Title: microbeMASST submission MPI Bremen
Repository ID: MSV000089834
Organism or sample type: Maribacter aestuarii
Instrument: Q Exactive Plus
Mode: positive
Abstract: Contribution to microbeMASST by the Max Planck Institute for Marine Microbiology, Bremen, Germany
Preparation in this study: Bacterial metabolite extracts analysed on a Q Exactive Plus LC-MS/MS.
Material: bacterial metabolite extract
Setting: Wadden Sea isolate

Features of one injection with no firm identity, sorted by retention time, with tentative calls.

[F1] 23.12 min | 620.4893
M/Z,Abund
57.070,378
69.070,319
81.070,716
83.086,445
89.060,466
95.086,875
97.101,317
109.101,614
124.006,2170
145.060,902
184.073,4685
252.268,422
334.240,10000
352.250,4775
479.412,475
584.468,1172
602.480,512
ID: By mass alone: 145.060 C5H9N2O3+, 95.086 C7H11+, 81.070 C6H9+. Formula: undetermined. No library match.

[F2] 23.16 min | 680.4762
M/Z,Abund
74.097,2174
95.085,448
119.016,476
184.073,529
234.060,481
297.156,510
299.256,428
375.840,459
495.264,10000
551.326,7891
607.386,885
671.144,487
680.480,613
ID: Best ion formula, uncertain: C42H67NO4P+. Class: Organic phosphoric acids and derivatives. (p = 0.64)

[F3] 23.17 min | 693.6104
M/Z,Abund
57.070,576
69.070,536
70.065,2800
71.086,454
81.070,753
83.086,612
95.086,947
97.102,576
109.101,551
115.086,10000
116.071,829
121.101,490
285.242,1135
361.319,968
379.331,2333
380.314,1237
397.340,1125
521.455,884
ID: Ion C42H81N2O5+, likely [M+H]+ of C42H80N2O5; structure open. (p = 0.96).
Possible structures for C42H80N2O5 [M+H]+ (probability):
  CCCCCCCCCCCCCCCC(CC(=O)NC(CCCN)C(=O)O)OC(=O)CCCCCCCCCC1CC1CCCCCC 0.24
  CCCCCCCCCC=CCCCCCCCC(=O)OC(CCCCCCCCC)CCCCCCCC(=O)NC(CCCN)C(=O)O 0.03
  CCCCCCCCC=CCCCCCCCCC(=O)OC(CCCCCCCCCCCCCCC)CC(=O)NC(CCCN)C(=O)O (in silico) 0.03
  something else 0.70

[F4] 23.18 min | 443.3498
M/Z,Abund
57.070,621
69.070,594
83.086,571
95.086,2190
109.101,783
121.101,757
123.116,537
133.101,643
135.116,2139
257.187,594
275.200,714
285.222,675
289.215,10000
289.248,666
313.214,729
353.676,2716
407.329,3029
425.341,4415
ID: Neutral losses: H2O to 425.341. By mass alone: 135.116 C10H15+, 109.101 C8H13+, 95.086 C7H11+. Formula: undetermined. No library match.

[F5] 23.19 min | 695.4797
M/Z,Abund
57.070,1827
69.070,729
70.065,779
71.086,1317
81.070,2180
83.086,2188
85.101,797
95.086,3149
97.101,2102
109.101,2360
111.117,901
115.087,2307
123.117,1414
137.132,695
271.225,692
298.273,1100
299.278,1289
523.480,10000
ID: By mass alone: 115.087 C5H11N2O+, 109.101 C8H13+, 95.086 C7H11+. Formula: undetermined. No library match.

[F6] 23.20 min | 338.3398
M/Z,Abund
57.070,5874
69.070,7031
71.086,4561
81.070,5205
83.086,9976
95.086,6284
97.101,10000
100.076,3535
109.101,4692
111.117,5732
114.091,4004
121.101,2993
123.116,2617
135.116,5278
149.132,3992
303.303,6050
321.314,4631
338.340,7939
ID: Neutral losses: NH3 to 321.314, H2O + NH3 to 303.303. Ion C22H44NO+, likely [M+H]+ of C22H43NO; structure open. (p = 0.96)

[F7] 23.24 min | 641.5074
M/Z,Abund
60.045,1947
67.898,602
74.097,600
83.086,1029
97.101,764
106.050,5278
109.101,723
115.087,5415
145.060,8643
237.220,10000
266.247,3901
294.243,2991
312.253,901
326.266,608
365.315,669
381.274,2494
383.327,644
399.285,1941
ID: Ion C36H69N2O7+, likely [M+H]+ of C36H68N2O7; structure open. (p = 0.97).
Possible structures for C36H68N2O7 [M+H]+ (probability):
  CC(C)CCCCCCCCCCCC(=O)OC(CCCCCCCCCCC(C)C)CC(=O)NCC(=O)NC(CO)C(=O)O 0.10
  Topostin D (D640), CCCCCCCCCCCCCC(CC(=O)NCC(=O)NC(CO)C(=O)O)OC(=O)CCCCCCCCCCCC(C)C 0.08
  something else 0.82

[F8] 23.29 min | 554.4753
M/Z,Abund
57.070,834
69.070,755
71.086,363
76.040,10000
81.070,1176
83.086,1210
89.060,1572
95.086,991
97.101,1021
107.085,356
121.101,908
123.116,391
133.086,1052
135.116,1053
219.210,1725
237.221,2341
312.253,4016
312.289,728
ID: [M+H]+ of C33H63NO5; a weak lead is CC(C)CCCCCCCCCCCC(=O)OC(CCCCCCCCCCC(C)C)CC(=O)NCC(=O)O or something close to it. (p = 0.52).
Possible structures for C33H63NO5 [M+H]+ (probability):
  Topostin B-553, CCCCCCCCCCCCCC(CC(=O)NCC(=O)O)OC(=O)CCCCCCCCCCCC(C)C 0.15
  CC(C)CCCCCCCCCCCC(=O)OC(CCCCCCCCCCC(C)C)CC(=O)NCC(=O)O 0.12
  something else 0.73

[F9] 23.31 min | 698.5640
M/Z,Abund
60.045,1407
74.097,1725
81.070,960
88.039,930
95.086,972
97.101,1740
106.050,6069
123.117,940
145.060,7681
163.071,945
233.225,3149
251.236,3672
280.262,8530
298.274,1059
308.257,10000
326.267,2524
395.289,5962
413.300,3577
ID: [M+NH4]+ of C39H72N2O7; a weak lead is CCCCCCCCC=CCCCC(CCCCCCCC(=O)NCC(=O)NC(CO)C(=O)O)OC(=O)CCCCCCCCCCC or something close to it. (p = 0.52)

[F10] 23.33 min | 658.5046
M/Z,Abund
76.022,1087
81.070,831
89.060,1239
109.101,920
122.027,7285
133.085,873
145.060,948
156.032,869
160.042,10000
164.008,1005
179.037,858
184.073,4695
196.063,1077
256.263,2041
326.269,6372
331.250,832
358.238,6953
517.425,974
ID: By mass alone: 145.060 C5H9N2O3+, 109.101 C8H13+, 89.060 C4H9O2+. Tentative formulas, best first: C37H72NO6S+, score 0.34. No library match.

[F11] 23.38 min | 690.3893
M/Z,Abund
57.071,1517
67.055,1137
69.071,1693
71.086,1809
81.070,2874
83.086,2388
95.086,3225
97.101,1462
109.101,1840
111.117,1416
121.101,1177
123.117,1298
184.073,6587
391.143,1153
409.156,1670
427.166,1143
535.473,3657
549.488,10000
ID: By mass alone: 109.101 C8H13+, 97.101 C7H13+, 95.086 C7H11+. Formula: undetermined. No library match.

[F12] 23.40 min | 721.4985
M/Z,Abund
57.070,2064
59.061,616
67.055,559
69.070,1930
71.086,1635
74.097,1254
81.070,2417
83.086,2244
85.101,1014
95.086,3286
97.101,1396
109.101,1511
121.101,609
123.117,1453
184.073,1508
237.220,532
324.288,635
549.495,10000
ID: Composition C38H74O10P+; not identified further. Class: Glycerophospholipids. (p = 0.95)

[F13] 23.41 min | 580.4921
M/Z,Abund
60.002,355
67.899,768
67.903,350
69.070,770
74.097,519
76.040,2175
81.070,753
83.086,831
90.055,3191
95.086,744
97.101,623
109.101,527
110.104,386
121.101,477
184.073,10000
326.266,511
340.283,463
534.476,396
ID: By mass alone: 90.055 C3H8NO2+, 83.086 C6H11+, 76.040 C2H6NO2+. Formula: undetermined. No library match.

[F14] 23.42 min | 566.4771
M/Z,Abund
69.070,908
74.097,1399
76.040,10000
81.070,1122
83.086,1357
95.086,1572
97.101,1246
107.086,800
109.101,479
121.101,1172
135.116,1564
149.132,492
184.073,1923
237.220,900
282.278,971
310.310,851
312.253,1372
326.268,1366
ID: [M+H]+ of C34H63NO5; a weak lead is CCCCCC=CCCCCCCCC(=O)OC(CCCCCCCC)CCCCCCCC(=O)NCC(=O)O or something close to it. (p = 0.52).
Possible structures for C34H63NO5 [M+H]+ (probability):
  CC(C)CCCCCCCC=CCCC(=O)OC(CCCCCCCCCCCC(C)C)CC(=O)NCC(=O)O 0.21
  CCCCCC=CCCCCCCCC(=O)OC(CCCCCCCC)CCCCCCCC(=O)NCC(=O)O 0.07
  2-[8-[(Z)-hexadec-9-enoyl]oxyhexadecanoylamino]acetic acid, CCCCCCC=CCCCCCCCC(=O)OC(CCCCCCCC)CCCCCCC(=O)NCC(=O)O 0.03
  something else 0.69

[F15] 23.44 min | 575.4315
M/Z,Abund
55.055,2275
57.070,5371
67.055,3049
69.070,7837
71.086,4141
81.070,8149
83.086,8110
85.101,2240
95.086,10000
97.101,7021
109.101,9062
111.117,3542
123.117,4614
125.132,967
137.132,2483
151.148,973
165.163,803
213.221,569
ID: Best ion formula, uncertain: C32H63O6S+. This ion alone may not settle the call. (p = 0.71)
